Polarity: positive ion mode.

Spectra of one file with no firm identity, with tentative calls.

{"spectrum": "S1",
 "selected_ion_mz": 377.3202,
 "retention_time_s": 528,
 "ms2": [[69.0700,0.28,"C5H9+"],[157.1014,0.10,"C12H13+"],[377.3204,1.00,"C28H41+ precursor"]]}
Ion formula C28H41+; adduct and structure open. A better scan would help confirm this.

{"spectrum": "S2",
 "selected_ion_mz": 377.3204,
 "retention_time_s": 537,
 "ms2": [[69.0700,0.19,"C5H9+"],[157.1014,0.09,"C12H13+"],[377.3203,1.00,"C28H41+ precursor"]]}
Ion formula C28H41+; adduct and structure open. A better scan would help confirm this.

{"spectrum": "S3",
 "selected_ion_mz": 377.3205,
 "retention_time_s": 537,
 "ms2": [[69.0701,0.20,"C5H9+"],[157.1016,0.10,"C12H13+"],[377.3206,1.00,"C28H41+ precursor"]]}
Ion formula C28H41+; adduct and structure open. A better scan would help confirm this.

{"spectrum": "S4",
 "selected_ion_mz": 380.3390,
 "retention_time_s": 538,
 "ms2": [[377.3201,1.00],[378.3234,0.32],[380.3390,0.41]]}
Ion formula C28H43+; adduct and structure open. What was isolated is the M+1 isotope of that ion.

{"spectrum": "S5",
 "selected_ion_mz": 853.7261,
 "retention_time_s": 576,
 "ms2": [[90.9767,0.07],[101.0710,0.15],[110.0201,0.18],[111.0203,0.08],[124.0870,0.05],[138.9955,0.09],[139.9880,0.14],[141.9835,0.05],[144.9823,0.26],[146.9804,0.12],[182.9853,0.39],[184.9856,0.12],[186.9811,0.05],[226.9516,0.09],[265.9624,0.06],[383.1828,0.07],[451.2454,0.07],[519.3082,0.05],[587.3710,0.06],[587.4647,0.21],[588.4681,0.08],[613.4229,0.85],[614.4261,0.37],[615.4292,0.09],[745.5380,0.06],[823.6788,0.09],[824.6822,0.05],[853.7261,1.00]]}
Ion formula probably C53H98NaO6+. A better scan would help confirm this. Some main peaks are unassigned, so the spectrum may be mixed.

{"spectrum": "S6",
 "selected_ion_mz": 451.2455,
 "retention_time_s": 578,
 "ms2": [[383.1829,1.00,"C21H28NaO5+"],[384.1860,0.24],[451.2455,0.96,"C26H36NaO5+ precursor"]]}
Ion formula probably C26H36NaO5+.

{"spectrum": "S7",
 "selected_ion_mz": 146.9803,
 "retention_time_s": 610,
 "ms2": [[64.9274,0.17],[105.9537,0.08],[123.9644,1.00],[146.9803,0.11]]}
Probably not a sample metabolite as such: magnesium adduct ion, MgC2H4N2O2Cl+.

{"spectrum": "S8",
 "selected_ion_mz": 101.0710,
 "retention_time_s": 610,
 "ms2": [[59.0606,1.00,"C2H7N2+"],[60.0446,0.06,"C2H6NO+"],[101.0710,0.04,"C4H9N2O+ precursor"]]}
Ion C4H9N2O+, likely [M+H]+ of C4H8N2O; structure open. Likely class: Carboxylic acids and derivatives.

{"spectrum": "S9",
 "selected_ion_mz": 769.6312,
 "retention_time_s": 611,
 "ms2": [[81.0698,0.02,"C6H9+"],[515.4075,0.05,"C31H56NaO4+"],[769.6307,1.00,"C47H86NaO6+ precursor"]]}
Ion C47H86NaO6+, likely [M+Na]+ of C47H86O6; structure open. A better scan would help confirm this.

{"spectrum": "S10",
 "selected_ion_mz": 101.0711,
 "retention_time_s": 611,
 "ms2": [[59.0607,1.00,"C2H7N2+"],[60.0447,0.05,"C2H6NO+"],[101.0711,0.04,"C4H9N2O+ precursor"]]}
Ion C4H9N2O+, likely [M+H]+ of C4H8N2O; structure open. Likely class: Carboxylic acids and derivatives.

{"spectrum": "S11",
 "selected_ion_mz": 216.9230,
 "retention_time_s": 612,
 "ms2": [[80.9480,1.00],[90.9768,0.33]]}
Probably not a sample metabolite as such: salt cluster ion, C2H2O4ClNa4+.

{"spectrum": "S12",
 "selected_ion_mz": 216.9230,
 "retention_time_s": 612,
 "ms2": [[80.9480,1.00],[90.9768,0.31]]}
Probably not a sample metabolite as such: salt cluster ion, C2H2O4ClNa4+.

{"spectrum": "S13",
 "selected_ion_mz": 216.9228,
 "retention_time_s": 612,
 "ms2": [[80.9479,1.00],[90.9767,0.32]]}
Probably not a sample metabolite as such: salt cluster ion, C2H2O4ClNa4+.

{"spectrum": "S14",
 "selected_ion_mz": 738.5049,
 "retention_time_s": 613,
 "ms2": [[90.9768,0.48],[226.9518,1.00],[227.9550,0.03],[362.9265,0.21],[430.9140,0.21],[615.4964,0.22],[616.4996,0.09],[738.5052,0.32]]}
Ion formula C39H74NNaO8P+; adduct and structure open. A better scan would help confirm this. Some main peaks are unassigned, so the spectrum may be mixed.

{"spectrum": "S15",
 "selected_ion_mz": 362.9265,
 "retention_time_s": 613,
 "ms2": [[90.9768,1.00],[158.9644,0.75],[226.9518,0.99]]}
Reads as inorganic or metal-containing ion.

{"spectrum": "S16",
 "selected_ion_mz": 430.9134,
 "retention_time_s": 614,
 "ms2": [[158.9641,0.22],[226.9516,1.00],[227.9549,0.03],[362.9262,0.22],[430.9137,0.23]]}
Reads as inorganic or metal-containing ion.

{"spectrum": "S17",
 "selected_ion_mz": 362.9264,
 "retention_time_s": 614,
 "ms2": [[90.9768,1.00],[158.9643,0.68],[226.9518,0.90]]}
Reads as inorganic or metal-containing ion.

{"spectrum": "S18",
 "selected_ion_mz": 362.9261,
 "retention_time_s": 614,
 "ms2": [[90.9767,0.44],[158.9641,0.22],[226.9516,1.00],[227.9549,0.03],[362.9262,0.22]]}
Reads as inorganic or metal-containing ion.

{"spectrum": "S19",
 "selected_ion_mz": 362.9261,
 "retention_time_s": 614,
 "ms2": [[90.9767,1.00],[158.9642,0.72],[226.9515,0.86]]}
Reads as inorganic or metal-containing ion.
